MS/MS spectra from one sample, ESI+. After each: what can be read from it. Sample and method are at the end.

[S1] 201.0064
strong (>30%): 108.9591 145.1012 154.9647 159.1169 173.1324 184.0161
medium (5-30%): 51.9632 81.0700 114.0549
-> Neutral losses: C2H6O to 154.9647. No confident formula. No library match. Elutes at 1193 s.

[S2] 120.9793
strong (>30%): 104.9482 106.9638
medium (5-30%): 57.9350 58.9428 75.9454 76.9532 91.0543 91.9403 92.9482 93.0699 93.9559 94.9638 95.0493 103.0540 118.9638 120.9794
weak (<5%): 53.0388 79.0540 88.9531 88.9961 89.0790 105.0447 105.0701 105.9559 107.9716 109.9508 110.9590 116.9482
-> Likely inorganic or metal-containing ion. Elutes at 1190 s.

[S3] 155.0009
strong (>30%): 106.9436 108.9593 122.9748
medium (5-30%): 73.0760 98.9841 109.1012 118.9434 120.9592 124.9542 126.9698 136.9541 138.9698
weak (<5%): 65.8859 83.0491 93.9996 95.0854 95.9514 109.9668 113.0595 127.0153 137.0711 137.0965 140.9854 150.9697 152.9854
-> Neutral losses: C2H4 to 126.9698, CH4O to 122.9748, C2H6O to 108.9593. No confident formula. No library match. Elutes at 1189 s.

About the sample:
Instrument: Q Exactive HF
This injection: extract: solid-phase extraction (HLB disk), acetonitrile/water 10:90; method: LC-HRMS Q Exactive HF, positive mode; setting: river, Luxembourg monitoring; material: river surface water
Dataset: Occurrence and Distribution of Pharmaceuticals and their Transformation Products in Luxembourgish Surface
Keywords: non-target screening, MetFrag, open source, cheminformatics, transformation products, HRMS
